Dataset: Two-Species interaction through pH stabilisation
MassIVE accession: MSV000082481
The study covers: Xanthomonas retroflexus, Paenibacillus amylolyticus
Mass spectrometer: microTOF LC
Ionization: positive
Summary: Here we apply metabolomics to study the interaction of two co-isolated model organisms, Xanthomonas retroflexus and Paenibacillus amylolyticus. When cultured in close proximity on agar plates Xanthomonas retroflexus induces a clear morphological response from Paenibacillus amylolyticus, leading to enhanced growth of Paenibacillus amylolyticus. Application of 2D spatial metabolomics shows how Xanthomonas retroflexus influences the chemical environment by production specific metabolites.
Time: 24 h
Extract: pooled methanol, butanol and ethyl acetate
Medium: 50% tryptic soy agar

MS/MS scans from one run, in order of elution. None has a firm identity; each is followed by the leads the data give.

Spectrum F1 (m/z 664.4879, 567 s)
(525.4804 6.67)
(524.4790 36.57)
(523.4758 100.00) "C33H63O4+ (loss of C2H8NO4P)"
(521.4579 4.04) "C33H61O4+ (loss of C2H10NO4P)"
(299.2690 11.00)
(268.2747 10.08)
Assignment: Ion formula probably C35H71NO8P+. A better scan would help confirm this.

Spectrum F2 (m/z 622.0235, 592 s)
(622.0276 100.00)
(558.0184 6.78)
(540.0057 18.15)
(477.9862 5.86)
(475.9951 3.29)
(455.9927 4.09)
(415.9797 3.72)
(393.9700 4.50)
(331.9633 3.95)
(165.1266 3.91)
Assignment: Reads as inorganic or metal-containing ion. A better scan would help confirm this.

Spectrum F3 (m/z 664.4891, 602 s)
(525.4794 7.41)
(524.4768 40.23)
(523.4734 100.00) "C33H63O4+ (loss of C2H8NO4P)"
(299.2676 11.99)
(268.2741 11.47)
(225.2346 3.44)
(207.2244 3.09)
(109.1232 3.82)
Assignment: Ion formula probably C35H71NO8P+. Likely class: Glycerophospholipids. A better scan would help confirm this.

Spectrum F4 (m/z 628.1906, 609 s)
(373.0913 4.95) "C19H17O8+"
(371.1063 6.88)
(361.0362 5.48)
(360.0352 7.82) "C16H10NO9+"
(359.0369 22.95)
(357.0744 18.13)
(356.0769 33.76) "C18H14NO7+"
(355.0766 100.00)
(341.0280 10.44)
(301.0695 7.81)
(300.0727 14.45)
(299.0714 45.46) "C20H11O3+"
(286.0201 9.67)
(285.0194 44.70)
(282.0621 5.78) "C12H12NO7+"
(281.0625 19.40)
(267.0107 15.47)
(226.0576 5.64)
(225.0569 26.59) "C14H9O3+"
(224.0780 7.98) "C7H14NO7+"
(223.0778 41.19) "C15H11O2+"
(207.0463 9.23)
Assignment: Ion formula probably C27H34NO16+.

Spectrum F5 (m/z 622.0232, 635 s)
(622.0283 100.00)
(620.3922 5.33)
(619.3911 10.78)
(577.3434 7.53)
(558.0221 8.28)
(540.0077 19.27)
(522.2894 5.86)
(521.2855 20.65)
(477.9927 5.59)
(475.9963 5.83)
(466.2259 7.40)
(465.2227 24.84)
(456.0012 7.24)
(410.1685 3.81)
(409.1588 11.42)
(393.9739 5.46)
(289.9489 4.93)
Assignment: Reads as inorganic or metal-containing ion. A better scan would help confirm this.

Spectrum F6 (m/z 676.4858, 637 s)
(538.4930 3.83)
(537.4836 18.33)
(536.4737 37.77)
(535.4722 100.00) "C34H63O4+ (loss of C2H8NO4P)"
(339.3507 3.50)
(338.3479 10.41)
(311.2633 4.41)
(303.3127 4.17)
(299.2658 7.86)
(280.2729 6.96)
(268.2736 8.22)
(237.2330 9.87)
(219.2234 4.59)
(121.1225 3.43)
(109.1224 4.91)
Assignment: C36H71NO8P+; most likely C36H70NO8P as [M+H]+. No structure assigned. A better scan would help confirm this.

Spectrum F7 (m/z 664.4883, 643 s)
(525.4810 6.42)
(524.4769 36.69)
(523.4728 100.00) "C33H63O4+ (loss of C2H8NO4P)"
(521.4536 3.47)
(359.0350 5.03)
(300.2689 3.25)
(299.2671 11.68)
(268.2729 9.39)
(109.1233 4.24)
(95.1085 3.08)
Assignment: Ion formula probably C35H71NO8P+. Likely class: Glycerophospholipids. A better scan would help confirm this.

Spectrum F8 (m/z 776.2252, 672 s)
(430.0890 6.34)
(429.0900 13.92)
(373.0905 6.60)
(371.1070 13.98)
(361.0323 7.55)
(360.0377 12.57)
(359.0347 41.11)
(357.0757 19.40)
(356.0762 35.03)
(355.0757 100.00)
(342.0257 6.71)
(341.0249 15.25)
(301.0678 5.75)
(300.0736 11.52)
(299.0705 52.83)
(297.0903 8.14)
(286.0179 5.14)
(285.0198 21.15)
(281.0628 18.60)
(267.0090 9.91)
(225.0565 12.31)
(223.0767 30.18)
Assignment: Reads as siloxane background ion. A better scan would help confirm this.

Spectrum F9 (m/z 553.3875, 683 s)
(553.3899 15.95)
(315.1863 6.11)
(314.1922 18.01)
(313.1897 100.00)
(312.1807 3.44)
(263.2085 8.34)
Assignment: Ion formula probably C30H58NaO5S+. A better scan would help confirm this. Much of the strong signal is not assigned to this ion.

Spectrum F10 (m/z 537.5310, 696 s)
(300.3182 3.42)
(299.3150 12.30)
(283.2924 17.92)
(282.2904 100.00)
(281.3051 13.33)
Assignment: [M+H]+ of C34H68N2O2; a weak lead is N-[2-(hexadecanoylamino)ethyl]hexadecanamide, CCCCCCCCCCCCCCCC(=O)NCCNC(=O)CCCCCCCCCCCCCCC or something close to it. Likely class: Fatty Acyls.
Structure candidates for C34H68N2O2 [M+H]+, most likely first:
N-[2-(hexadecanoylamino)ethyl]hexadecanamide, CCCCCCCCCCCCCCCC(=O)NCCNC(=O)CCCCCCCCCCCCCCC (51%)
something else (49%)

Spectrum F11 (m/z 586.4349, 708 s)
(586.4385 3.95) "precursor"
(531.3828 11.49)
(530.3774 29.17) "C32H53NO3P+ (loss of C4H8)"
(475.3185 26.56)
(474.3165 100.00) "C28H45NO3P+ (loss of C8H16)"
(419.2559 5.88)
(418.2542 33.64) "C24H37NO3P+ (loss of C12H24)"
(363.1974 4.12)
(362.1938 11.87) "C20H29NO3P+"
(306.1334 6.82)
Assignment: C36H61NO3P+; most likely C36H60NO3P as [M+H]+. No structure assigned. Likely class: Benzene and substituted derivatives.
Structure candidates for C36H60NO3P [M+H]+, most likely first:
CCCCN(CCCC)P(=O)(Oc1ccc(C(C)(C)C)cc1C(C)(C)C)Oc1ccc(C(C)(C)C)cc1C(C)(C)C (in silico) (11%)
CC(C)(C)c1cc(C(C)(C)C)c(OP(N)(=O)Oc2c(C(C)(C)C)cc(C(C)(C)C)cc2C(C)(C)C)c(C(C)(C)C)c1 (in silico) (3%)
something else (86%)

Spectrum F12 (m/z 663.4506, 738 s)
(608.3929 6.93)
(607.3908 13.89) "C38H56O4P+ (loss of C4H8)"
(553.3436 3.45)
(552.3328 20.13)
(551.3287 52.49) "C34H48O4P+ (loss of C8H16)"
(497.2798 4.54) "C30H42O4P+ (loss of C12H22)"
(496.2722 35.08)
(495.2672 100.00) "C30H40O4P+ (loss of C12H24)"
(440.2141 13.27)
(439.2089 33.98) "C26H32O4P+"
(384.1495 4.75)
(383.1465 19.14) "C22H24O4P+"
(327.0862 4.10)
Assignment: [M+H]+ of C42H63O4P, probably Tris(2,4-di-tert-butylphenyl)phosphate, CC(C)(C)c1ccc(OP(=O)(Oc2ccc(C(C)(C)C)cc2C(C)(C)C)Oc2ccc(C(C)(C)C)cc2C(C)(C)C)c(C(C)(C)C)c1. Likely class: Organic phosphoric acids and derivatives.
Structure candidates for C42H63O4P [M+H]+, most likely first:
Tris(2,4-di-tert-butylphenyl)phosphate, CC(C)(C)c1ccc(OP(=O)(Oc2ccc(C(C)(C)C)cc2C(C)(C)C)Oc2ccc(C(C)(C)C)cc2C(C)(C)C)c(C(C)(C)C)c1 (83%)
something else (17%)
